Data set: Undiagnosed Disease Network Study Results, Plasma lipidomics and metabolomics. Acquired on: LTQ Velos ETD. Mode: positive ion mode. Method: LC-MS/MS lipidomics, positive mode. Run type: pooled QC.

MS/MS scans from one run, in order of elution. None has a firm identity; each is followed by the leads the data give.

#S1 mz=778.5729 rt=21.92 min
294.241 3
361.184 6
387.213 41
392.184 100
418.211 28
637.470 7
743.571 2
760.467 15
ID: Ion formula C45H81NO7P+; adduct and structure open. Class: Glycerophospholipids. This scan alone may not settle the call. Estimated probability 0.96.
Fragment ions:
- m/z 418.211 C20H35O7P+•

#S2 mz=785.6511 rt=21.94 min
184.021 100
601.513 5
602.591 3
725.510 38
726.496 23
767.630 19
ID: Best ion formula, uncertain: C45H90N2O6P+. Much of the strong signal is not assigned to this ion.

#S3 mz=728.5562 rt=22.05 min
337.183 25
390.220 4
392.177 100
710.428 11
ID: Best ion formula, uncertain: C41H79NO7P+. This scan alone may not settle the call.

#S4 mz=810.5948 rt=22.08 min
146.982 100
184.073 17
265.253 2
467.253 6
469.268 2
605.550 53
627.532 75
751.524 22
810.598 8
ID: Ion formula C44H86NNaO8P+; adduct and structure open. This scan alone may not settle the call. Estimated probability 0.91.
Fragment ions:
- m/z 146.982 C2H5NaO4P+
- m/z 467.253 C23H41NaO6P+
- m/z 605.550 C39H73O4+
- m/z 751.524 C41H77NaO8P+ (C3H9N lost)
- m/z 810.598 C44H86NNaO8P+ (precursor)

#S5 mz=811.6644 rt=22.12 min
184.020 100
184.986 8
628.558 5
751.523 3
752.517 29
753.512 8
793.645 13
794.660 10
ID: Best ion formula, uncertain: C47H92N2O6P+. This scan alone may not settle the call.

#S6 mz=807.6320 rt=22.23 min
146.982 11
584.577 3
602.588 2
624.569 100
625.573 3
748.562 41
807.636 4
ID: Tentatively the lipid SM 40:2;O2 (C45H89N2O6P, [M+Na]+). Estimated probability 0.51.
Fragment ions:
- m/z 146.982 C2H5NaO4P+
- m/z 748.562 C42H80NNaO6P+ (C3H9N lost)
- m/z 807.636 C45H89N2NaO6P+ (precursor)

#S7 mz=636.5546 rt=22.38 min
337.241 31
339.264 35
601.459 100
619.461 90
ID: Best ion formula, uncertain: C39H74NO5+. This scan alone may not settle the call. Much of the strong signal is not assigned to this ion.

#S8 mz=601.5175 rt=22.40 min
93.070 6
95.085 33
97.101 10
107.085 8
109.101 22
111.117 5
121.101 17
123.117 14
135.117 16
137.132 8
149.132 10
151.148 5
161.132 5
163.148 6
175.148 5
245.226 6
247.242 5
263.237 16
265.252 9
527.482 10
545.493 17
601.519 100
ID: Best ion formula, uncertain: C39H69O4+. Estimated probability 0.85.
Fragment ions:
- m/z 93.070 C7H9+
- m/z 95.085 C7H11+
- m/z 97.101 C7H13+
- m/z 107.085 C8H11+
- m/z 109.101 C8H13+
- m/z 111.117 C8H15+
- m/z 121.101 C9H13+
- m/z 123.117 C9H15+
- m/z 135.117 C10H15+
- m/z 137.132 C10H17+
- m/z 149.132 C11H17+
- m/z 151.148 C11H19+
- m/z 161.132 C12H17+
- m/z 163.148 C12H19+
- m/z 175.148 C13H19+
- m/z 245.226 C18H29+
- m/z 247.242 C18H31+
- m/z 263.237 C18H31O+
- m/z 265.252 C18H33O+
- m/z 527.482 C36H63O2+ (C3H6O2 lost)
- m/z 545.493 C36H65O3+ (C3H4O lost)
- m/z 601.519 C39H69O4+ (precursor)

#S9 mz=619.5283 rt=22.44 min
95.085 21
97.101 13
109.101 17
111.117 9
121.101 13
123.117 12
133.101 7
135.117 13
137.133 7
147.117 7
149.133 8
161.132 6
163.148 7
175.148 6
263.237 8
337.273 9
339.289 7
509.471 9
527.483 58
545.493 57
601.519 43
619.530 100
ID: C39H71O5+; most likely C39H70O5 as [M+H]+. No structure assigned. Estimated probability 0.85.
Fragment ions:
- m/z 95.085 C7H11+
- m/z 97.101 C7H13+
- m/z 109.101 C8H13+
- m/z 111.117 C8H15+
- m/z 121.101 C9H13+
- m/z 123.117 C9H15+
- m/z 133.101 C10H13+
- m/z 135.117 C10H15+
- m/z 137.133 C10H17+
- m/z 147.117 C11H15+
- m/z 149.133 C11H17+
- m/z 161.132 C12H17+
- m/z 163.148 C12H19+
- m/z 175.148 C13H19+
- m/z 263.237 C18H31O+
- m/z 337.273 C21H37O3+
- m/z 339.289 C21H39O3+
- m/z 509.471 C36H61O+
- m/z 527.483 C36H63O2+ (C3H8O3 lost)
- m/z 545.493 C36H65O3+ (C3H6O2 lost)
- m/z 601.519 C39H69O4+ (H2O lost)
- m/z 619.530 C39H71O5+ (precursor)

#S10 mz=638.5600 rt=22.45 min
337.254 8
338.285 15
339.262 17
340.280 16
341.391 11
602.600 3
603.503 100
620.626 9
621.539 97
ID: Likely inorganic or metal-containing ion. Estimated probability 0.80.

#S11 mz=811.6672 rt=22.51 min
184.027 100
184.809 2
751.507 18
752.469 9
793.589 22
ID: Best ion formula, uncertain: C47H92N2O6P+. This scan alone may not settle the call.

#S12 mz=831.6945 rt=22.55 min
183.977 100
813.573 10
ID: C47H96N2O7P+; most likely C47H95N2O7P as [M+H]+. No structure assigned. This scan alone may not settle the call. Estimated probability 0.75.

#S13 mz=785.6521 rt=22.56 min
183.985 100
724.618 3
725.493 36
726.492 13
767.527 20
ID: Best ion formula, uncertain: C45H90N2O6P+. This scan alone may not settle the call. Much of the strong signal is not assigned to this ion.

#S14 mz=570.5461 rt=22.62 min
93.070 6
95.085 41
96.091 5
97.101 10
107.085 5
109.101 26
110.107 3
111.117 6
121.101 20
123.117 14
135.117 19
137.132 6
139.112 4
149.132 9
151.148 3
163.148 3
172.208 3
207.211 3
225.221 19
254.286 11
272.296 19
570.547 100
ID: Tentative formulas, best first: C35H72NO4+ (79% of fragment height). Small ions: 163.148 C12H19+, 151.148 C11H19+, 149.132 C11H17+, 139.112 C9H15O+, 137.132 C10H17+, 135.117 C10H15+, 123.117 C9H15+, 121.101 C9H13+, 111.117 C8H15+, 109.101 C8H13+, 107.085 C8H11+, 97.101 C7H13+, 95.085 C7H11+, 93.070 C7H9+.

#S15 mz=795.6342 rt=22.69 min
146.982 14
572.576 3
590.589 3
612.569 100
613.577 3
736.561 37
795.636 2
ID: C44H89N2NaO6P+; most likely C44H89N2O6P as [M+Na]+. No structure assigned. Class: Sphingolipids. Estimated probability 0.78.
Fragment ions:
- m/z 146.982 C2H5NaO4P+
- m/z 736.561 C41H80NNaO6P+ (C3H9N lost)
- m/z 795.636 C44H89N2NaO6P+ (precursor)
